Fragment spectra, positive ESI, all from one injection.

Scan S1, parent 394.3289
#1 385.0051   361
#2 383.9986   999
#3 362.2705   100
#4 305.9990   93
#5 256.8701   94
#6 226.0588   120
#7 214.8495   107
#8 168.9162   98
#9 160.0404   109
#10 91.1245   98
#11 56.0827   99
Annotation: Composition C22H45NNaO3+; not identified further. This ion alone may not settle the call. It comes off at 9.7 min.

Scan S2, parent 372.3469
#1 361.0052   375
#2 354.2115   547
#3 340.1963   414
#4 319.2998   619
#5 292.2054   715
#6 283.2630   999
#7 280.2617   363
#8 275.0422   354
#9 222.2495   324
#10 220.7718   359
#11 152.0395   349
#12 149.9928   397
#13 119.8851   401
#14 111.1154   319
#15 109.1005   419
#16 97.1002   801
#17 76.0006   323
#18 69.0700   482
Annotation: Composition C22H46NO3+; not identified further. It comes off at 9.7 min.

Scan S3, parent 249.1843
#1 249.1843   999 = precursor
#2 193.1219   320 = C12H17O2+ (C4H8 lost)
#3 137.0594   12
Annotation: Likely formula C16H24O2 ([M+H]+, ion C16H25O2+). It comes off at 9.5 min.
Structure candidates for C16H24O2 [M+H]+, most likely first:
- 3',5'-Bis(tert-butyl)-4'-hydroxyacetophenone, CC(=O)c1cc(C(C)(C)C)c(O)c(C(C)(C)C)c1 33%
- not listed 67%

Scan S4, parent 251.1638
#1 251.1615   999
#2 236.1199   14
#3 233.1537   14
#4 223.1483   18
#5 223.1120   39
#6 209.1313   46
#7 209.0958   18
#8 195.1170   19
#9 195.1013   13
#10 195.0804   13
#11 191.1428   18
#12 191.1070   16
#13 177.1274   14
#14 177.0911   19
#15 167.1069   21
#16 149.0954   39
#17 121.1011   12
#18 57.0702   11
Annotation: Precursor loses H2O to 233.1537, C4H8 to 195.1013, C2H4O2 to 191.1428. By mass alone: 149.0954 C10H13O+, 121.1011 C9H13+, 57.0702 C4H9+. Formula: undetermined. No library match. It comes off at 9.3 min.

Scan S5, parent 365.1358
#1 365.1352   999 = precursor
#2 347.1999   12
#3 329.2107   7
#4 323.2001   11
#5 307.1683   7
#6 305.2104   9
#7 305.1857   8
#8 305.1506   11
#9 251.1408   7 = C16H20NaO+
#10 243.1350   7
#11 243.0987   67 = C13H16NaO3+
#12 233.1500   7
#13 212.9721   7
#14 185.1320   7 = C14H17+
#15 161.1313   7 = C12H17+
#16 144.1092   7
#17 143.1060   8 = C8H15O2+
#18 123.1160   7 = C9H15+
Annotation: Ion formula probably C20H22NaO5+. It comes off at 9.7 min.

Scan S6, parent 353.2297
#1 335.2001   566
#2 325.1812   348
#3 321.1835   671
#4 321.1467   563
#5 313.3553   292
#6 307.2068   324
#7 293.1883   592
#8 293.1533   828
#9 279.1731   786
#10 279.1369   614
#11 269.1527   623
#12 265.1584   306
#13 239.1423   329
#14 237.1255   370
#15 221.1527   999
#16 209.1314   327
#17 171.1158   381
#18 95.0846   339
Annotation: By mass alone: 171.1158 C13H15+, 95.0846 C7H11+. Formula: undetermined. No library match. It comes off at 9.7 min.

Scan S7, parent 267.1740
#1 267.1736   999 = precursor
#2 252.1520   8
#3 249.1846   7
#4 249.1277   8
#5 239.1423   15 = C17H19O+ (C2H4 lost)
#6 239.1069   8
#7 233.0395   6
#8 225.1268   18 = C16H17O+ (C3H6 lost)
#9 223.1483   7 = C17H19+ (C2H4O lost)
#10 211.1118   9 = C15H15O+ (C4H8 lost)
#11 207.1171   13 = C16H15+ (C3H8O lost)
#12 197.1325   6 = C15H17+ (C4H6O lost)
#13 197.0958   7 = C14H13O+ (C5H10 lost)
#14 159.1167   6 = C12H15+
#15 147.1167   7 = C11H15+
#16 121.1012   7 = C9H13+
#17 109.0281   14
#18 107.0852   7 = C8H11+
Annotation: Ion formula probably C19H23O+. A better scan would help confirm this. It comes off at 9.7 min.

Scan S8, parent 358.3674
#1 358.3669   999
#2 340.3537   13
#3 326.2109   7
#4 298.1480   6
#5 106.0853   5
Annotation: Composition C22H48NO2+; not identified further. It comes off at 9.5 min.

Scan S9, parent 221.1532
#1 221.1528   999 = precursor
#2 215.0487   37
#3 211.0540   24
#4 206.1090   9
#5 203.1425   44 = C14H19O+ (H2O lost)
#6 201.0330   16
#7 197.0376   14
#8 193.1582   102 = C13H21O+ (CO lost)
#9 191.0485   10
#10 187.0541   18
#11 185.1328   9 = C14H17+ (2 H2O lost)
#12 179.1429   21 = C12H19O+ (C2H2O lost)
#13 165.0907   66 = C10H13O2+ (C4H8 lost)
#14 161.1320   9 = C12H17+ (C2H4O2 lost)
#15 153.0906   50 = C9H13O2+ (C5H8 lost)
#16 147.0803   13 = C10H11O+ (C4H10O lost)
#17 135.0801   8 = C9H11O+ (C5H10O lost)
#18 107.0851   13 = C8H11+
Annotation: Likely formula C14H20O2 ([M+H]+, ion C14H21O2+). It comes off at 9.7 min.

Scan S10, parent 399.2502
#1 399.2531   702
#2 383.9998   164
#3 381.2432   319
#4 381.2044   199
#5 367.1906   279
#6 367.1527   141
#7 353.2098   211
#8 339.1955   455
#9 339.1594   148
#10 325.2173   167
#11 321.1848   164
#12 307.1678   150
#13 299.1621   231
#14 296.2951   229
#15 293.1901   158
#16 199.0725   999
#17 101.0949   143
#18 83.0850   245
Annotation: Likely Tri(butoxyethyl)phosphate, CCCCOCCOP(=O)(OCCOCCCC)OCCOCCCC or a close isomer (C18H39O7P, [M+H]+). It comes off at 9.7 min.

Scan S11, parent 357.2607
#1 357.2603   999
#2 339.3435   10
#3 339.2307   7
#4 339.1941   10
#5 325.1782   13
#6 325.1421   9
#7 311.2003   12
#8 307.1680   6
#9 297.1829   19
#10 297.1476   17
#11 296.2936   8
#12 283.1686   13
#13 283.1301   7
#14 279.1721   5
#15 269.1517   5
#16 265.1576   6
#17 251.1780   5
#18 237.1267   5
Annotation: Composition C18H38NaO5+; not identified further. This ion alone may not settle the call. It comes off at 9.5 min.

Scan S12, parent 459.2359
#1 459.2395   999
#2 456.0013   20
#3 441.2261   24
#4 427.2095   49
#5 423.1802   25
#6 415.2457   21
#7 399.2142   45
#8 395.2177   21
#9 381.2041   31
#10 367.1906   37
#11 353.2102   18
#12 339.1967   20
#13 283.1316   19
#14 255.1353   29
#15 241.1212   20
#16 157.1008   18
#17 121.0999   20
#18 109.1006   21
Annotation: Precursor loses H2O to 441.2261, CH4O to 427.2095, CO2 to 415.2457, C2H4O2 to 399.2142. By mass alone: 157.1008 C12H13+, 109.1006 C8H13+. Formula: undetermined. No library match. It comes off at 9.4 min.

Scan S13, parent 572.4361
#1 503.4337   117
#2 500.9740   112
#3 449.2033   116
#4 426.8970   118
#5 274.1089   133
#6 245.8388   113
#7 155.1401   128
#8 148.0297   117
#9 133.0854   831 = C6H13O3+
#10 117.9002   122
#11 89.0592   999 = C4H9O2+
#12 88.0890   116
#13 85.1007   220 = C6H13+
#14 80.9499   131
#15 71.0851   123 = C5H11+
#16 64.9755   99
#17 55.9935   117
Annotation: Ion formula probably C28H62NO10+. It comes off at 9.4 min.
Structure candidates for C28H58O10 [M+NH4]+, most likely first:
- CCCCCCCCCCOCCOCCOCCOCCOCCOCCOCCOCCOCCO 35%
- not listed 65%

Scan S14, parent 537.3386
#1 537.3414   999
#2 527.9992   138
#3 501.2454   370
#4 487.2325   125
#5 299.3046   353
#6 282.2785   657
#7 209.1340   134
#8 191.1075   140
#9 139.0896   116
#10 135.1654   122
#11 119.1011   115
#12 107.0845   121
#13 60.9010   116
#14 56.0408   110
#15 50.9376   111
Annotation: Ion formula probably C28H50NaO8+. This ion alone may not settle the call. It comes off at 9.6 min.

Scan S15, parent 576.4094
#1 561.6145   70
#2 517.2988   51
#3 373.2874   53
#4 321.2410   70
#5 277.2153   930 = C18H29O2+
#6 235.1323   55 = C14H19O3+
#7 233.1891   451 = C16H25O+
#8 209.1180   179
#9 177.1121   271 = C8H17O4+
#10 165.0901   429 = C10H13O2+
#11 149.0950   112 = C10H13O+
#12 147.0792   151 = C10H11O+
#13 133.0854   999 = C6H13O3+
#14 121.0644   270 = C8H9O+
#15 107.0695   79 = C4H11O3+
#16 89.0592   759 = C4H9O2+
#17 87.0434   116 = C4H7O2+
#18 57.0698   90 = C4H9+
Annotation: Tentatively Anapoe-X-114, CC(C)(C)CC(C)(C)c1ccc(OCCOCCOCCOCCOCCOCCOCCOCCO)cc1 (C30H54O9, [M+NH4]+). It comes off at 9.6 min.
Structure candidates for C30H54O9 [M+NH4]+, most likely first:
- Anapoe-X-114, CC(C)(C)CC(C)(C)c1ccc(OCCOCCOCCOCCOCCOCCOCCOCCO)cc1 51%
- CCCCCCCCc1ccc(OCCOCCOCCOCCOCCOCCOCCOCCO)cc1 11%
- not listed 38%

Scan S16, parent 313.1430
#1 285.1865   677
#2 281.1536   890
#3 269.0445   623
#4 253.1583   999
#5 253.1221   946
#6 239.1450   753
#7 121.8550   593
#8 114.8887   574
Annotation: Ion formula probably C19H21O4+. It comes off at 9.8 min.

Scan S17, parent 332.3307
#1 332.3302   999 = precursor
#2 240.2679   108 = C16H34N+ (C7H8 lost)
#3 212.2368   7 = C14H30N+
#4 119.0849   27 = C9H11+
#5 91.0537   53 = C7H7+
Annotation: [M]+ of C23H42N; a weak lead is Benzyl-dimethyl-tetradecylammonium, CCCCCCCCCCCCCC[N+](C)(C)Cc1ccccc1 or something close to it. Class: Benzene and substituted derivatives. It comes off at 9.7 min.
Structure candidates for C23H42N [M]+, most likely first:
- Benzyl-dimethyl-tetradecylammonium, CCCCCCCCCCCCCC[N+](C)(C)Cc1ccccc1 60%
- benzyl-dodecyl-methyl-propylazanium, CCCCCCCCCCCC[N+](C)(CCC)Cc1ccccc1 5%
- not listed 35%

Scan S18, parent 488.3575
#1 471.3291   57 = C26H47O7+ (NH3 lost)
#2 359.2055   570 = C18H31O7+ from *c1ccc(OCCOCCOCCOCCOCCOCCO)cc1
#3 321.2403   67
#4 315.1791   118 = C16H27O6+
#5 277.2156   896
#6 271.1528   62 = C14H23O5+
#7 233.1895   480 = C16H25O+ from *CCOc1ccc(C(C)(C)CC(C)(C)C)cc1
#8 209.1165   350 = C12H17O3+
#9 191.1059   66 = C12H15O2+
#10 177.1117   302
#11 165.0906   723 = C10H13O2+
#12 147.0797   129 = C10H11O+
#13 133.0854   999
#14 121.0643   422 = C8H9O+
#15 107.0694   72 = C4H11O3+ from *OCCOCCO
#16 89.0592   697
#17 87.0432   70 = C4H7O2+
#18 57.0695   108 = C4H9+ from *C(C)(C)C
Annotation: [M+NH4]+ of C26H46O7, probably CC(C)(C)CC(C)(C)c1ccc(OCCOCCOCCOCCOCCOCCO)cc1. Class: Benzene and substituted derivatives. It comes off at 9.6 min.
Structure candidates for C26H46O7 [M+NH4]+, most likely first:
- CC(C)(C)CC(C)(C)c1ccc(OCCOCCOCCOCCOCCOCCO)cc1 71%
- not listed 29%

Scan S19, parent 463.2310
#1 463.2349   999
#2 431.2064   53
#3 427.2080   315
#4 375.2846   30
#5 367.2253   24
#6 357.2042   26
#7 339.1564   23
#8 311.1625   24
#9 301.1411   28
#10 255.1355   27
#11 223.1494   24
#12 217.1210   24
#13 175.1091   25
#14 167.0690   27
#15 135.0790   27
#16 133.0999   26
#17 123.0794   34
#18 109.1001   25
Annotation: Precursor loses 2 H2O to 427.2080. Formula: undetermined. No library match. It comes off at 9.4 min.

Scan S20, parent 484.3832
#1 480.0012   189
#2 426.7991   69
#3 396.6578   83
#4 375.0533   71
#5 327.2018   120
#6 280.0451   136
#7 189.0883   77
#8 185.1895   125 = C12H25O+
#9 177.1115   211 = C8H17O4+
#10 174.1116   85 = C8H16NO3+
#11 133.0852   570 = C6H13O3+
#12 89.0592   999 = C4H9O2+
#13 85.1008   339 = C6H13+
#14 71.0853   154 = C5H11+
#15 56.9235   76
#16 51.9350   57
Annotation: [M+NH4]+ of C24H50O8; a weak lead is CCCCCCCCCCOCCOCCOCCOCCOCCOCCOCCO or something close to it. Class: Organooxygen compounds. It comes off at 9.5 min.
Structure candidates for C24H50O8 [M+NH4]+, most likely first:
- CCCCCCCCCCOCCOCCOCCOCCOCCOCCOCCO 63%
- CC(C)CCCCCCCOCCOCCOCCOCCOCCOCCOCCO 3%
- not listed 34%

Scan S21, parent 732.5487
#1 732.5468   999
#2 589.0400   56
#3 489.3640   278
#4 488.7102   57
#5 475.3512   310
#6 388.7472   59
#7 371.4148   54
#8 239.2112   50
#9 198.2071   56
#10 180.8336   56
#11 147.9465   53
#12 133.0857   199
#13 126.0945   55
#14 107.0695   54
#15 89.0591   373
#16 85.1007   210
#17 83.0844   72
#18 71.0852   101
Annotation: By mass alone: 133.0857 C6H13O3+, 107.0695 C4H11O3+, 89.0591 C4H9O2+, 85.1007 C6H13+, 71.0852 C5H11+. Often a marker: 133.0857 (polyethylene glycol unit), 89.0591 (polyethylene glycol unit); isomers are possible. Formula: undetermined. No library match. It comes off at 9.8 min.

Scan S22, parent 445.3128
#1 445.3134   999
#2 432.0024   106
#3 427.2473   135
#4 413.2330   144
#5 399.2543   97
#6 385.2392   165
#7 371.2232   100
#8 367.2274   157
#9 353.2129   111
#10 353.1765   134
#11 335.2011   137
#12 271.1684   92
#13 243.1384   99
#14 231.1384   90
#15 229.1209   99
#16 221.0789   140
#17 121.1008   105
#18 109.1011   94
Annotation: Ion formula probably C22H46NaO7+. This ion alone may not settle the call. It comes off at 9.5 min.

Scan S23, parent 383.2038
#1 383.2032   999 = precursor
#2 328.1442   21
#3 327.1408   146 = C14H24NaO7+ (C4H8 lost)
#4 282.1383   5
#5 281.1355   39 = C13H22NaO5+
#6 271.0779   5
#7 268.1231   8
#8 267.1198   71 = C12H20NaO5+
#9 253.0682   6
#10 207.0621   7 = C9H12NaO4+
Annotation: [M+Na]+ of C18H32O7, probably Tributyl citrate, CCCCOC(=O)CC(O)(CC(=O)OCCCC)C(=O)OCCCC. It comes off at 9.8 min.
Structure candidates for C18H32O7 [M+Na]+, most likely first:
- Tributyl citrate, CCCCOC(=O)CC(O)(CC(=O)OCCCC)C(=O)OCCCC 86%
- tris(2-methylpropyl) 2-hydroxypropane-1,2,3-tricarboxylate, CC(C)COC(=O)CC(O)(CC(=O)OCC(C)C)C(=O)OCC(C)C 6%
- not listed 8%

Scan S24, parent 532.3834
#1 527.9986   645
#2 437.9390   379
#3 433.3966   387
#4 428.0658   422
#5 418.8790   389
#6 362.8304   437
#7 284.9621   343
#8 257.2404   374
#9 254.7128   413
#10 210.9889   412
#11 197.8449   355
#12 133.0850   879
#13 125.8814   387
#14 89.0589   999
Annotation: Ion formula probably C28H54NO8+. It comes off at 9.6 min.

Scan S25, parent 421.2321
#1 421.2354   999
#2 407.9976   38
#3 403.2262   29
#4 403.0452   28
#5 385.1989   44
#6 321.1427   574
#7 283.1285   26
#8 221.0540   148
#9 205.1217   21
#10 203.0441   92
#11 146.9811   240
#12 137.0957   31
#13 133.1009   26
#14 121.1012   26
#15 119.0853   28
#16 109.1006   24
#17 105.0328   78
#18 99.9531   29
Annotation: By mass alone: 137.0957 C9H13O+. Ranked ion formulas (unconfirmed): C18H39NaO7P+ 0.24. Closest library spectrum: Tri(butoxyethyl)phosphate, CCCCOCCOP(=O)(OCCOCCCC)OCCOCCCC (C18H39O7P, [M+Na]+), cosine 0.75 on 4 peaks; too weak to name it. It comes off at 9.6 min.

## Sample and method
Source given for the study: environmental samples
Mass spectrometer: Q Exactive
Material: deep seawater dissolved organic matter
Setting: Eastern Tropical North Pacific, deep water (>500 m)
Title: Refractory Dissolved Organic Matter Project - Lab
Tags: dissolved organic matter
Repository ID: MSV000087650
